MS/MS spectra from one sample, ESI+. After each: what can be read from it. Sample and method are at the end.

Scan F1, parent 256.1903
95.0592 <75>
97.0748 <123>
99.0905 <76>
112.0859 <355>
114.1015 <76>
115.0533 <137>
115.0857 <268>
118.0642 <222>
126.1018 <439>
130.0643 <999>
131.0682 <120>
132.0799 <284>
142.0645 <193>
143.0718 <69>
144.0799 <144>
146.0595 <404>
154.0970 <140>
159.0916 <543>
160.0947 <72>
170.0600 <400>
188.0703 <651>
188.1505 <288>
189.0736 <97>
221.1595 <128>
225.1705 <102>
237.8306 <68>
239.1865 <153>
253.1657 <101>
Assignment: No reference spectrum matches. No formula scored well. RT 279 s.

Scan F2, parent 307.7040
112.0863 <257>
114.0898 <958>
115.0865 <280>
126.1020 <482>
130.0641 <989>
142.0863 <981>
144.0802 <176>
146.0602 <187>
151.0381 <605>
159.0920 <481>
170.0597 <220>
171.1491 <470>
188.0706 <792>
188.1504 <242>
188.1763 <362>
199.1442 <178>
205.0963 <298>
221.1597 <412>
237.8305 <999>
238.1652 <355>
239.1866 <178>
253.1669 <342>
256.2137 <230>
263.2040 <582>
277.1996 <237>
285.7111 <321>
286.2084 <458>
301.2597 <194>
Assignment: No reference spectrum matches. No formula scored well. RT 278 s.

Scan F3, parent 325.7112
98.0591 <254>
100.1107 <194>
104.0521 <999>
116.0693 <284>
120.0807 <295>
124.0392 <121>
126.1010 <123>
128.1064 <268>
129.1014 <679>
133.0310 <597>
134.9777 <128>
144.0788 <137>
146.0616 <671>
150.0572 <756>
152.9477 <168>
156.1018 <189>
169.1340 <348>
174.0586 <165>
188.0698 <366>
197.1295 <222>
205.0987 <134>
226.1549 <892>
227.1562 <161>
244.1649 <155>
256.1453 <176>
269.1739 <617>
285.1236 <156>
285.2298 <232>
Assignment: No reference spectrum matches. No formula scored well. By mass alone: 116.0693 C5H10NO2+, 100.1107 C6H14N+. RT 267 s.

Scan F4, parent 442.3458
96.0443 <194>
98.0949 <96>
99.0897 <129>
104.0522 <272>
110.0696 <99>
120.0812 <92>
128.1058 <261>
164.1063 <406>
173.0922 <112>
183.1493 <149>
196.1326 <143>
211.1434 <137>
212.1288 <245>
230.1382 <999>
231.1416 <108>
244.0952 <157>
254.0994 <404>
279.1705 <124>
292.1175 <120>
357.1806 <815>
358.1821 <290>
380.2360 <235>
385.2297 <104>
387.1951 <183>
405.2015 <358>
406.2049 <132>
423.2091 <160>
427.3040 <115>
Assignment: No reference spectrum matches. No formula scored well. By mass alone: 99.0897 C5H11N2+, 98.0949 C6H12N+. RT 256 s.

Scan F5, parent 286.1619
100.1109 <278> <C6H14N+ (loss of C9H6N4O)>
114.0903 <107> <C6H12NO+ (loss of C9H8N4)>
121.0751 <391> <C7H9N2+ (loss of C8H11N3O)>
149.0703 <999> <C8H9N2O+ (loss of C7H11N3)>
150.0735 <94>
211.1453 <57>
227.1180 <270> <C14H15N2O+ (loss of CH5N3)>
228.1224 <51>
286.1656 <62> <precursor>
Assignment: Tentative composition C15H20N5O+. A better scan would help confirm this. Confidence 0.76. RT 263 s.

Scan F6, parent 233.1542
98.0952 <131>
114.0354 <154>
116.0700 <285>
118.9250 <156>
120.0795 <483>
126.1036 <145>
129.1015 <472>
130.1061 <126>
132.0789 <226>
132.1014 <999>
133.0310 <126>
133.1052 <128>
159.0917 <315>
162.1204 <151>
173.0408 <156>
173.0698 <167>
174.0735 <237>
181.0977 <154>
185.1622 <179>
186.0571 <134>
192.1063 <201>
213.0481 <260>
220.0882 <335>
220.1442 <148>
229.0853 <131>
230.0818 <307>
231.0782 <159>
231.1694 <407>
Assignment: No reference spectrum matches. No formula scored well. By mass alone: 98.0952 C6H12N+. RT 271 s.

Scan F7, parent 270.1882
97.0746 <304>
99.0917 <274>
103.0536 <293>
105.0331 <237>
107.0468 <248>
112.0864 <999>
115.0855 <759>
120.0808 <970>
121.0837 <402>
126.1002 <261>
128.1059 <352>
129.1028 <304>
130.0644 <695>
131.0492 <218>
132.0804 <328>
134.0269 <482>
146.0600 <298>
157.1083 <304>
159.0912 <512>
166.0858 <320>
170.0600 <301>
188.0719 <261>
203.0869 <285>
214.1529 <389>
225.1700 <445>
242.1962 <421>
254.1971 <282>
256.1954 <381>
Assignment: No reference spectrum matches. Formula candidates: C12H24N5O2+ (score 0.21, explains 86%). By mass alone: 115.0855 C5H11N2O+, 99.0917 C5H11N2+. RT 275 s.

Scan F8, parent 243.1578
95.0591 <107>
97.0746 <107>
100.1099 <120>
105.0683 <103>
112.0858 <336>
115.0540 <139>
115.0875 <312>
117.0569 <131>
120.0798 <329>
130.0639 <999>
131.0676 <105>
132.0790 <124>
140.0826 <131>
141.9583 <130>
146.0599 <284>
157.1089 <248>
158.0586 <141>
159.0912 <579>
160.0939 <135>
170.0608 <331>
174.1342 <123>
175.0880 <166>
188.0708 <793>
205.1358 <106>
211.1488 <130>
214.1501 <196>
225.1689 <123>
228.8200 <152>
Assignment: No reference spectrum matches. No formula scored well. By mass alone: 100.1099 C6H14N+. RT 261 s.

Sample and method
Source: Photorhabdus or Xenorhabdus
Acquired on: impact
Preparation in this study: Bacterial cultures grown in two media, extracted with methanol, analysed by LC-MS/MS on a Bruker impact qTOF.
Sample metadata: method: Bruker impact qTOF LC-MS/MS; material: bacterial culture extract; extract: methanol
Project: PhotoXeno Thai screen
Repository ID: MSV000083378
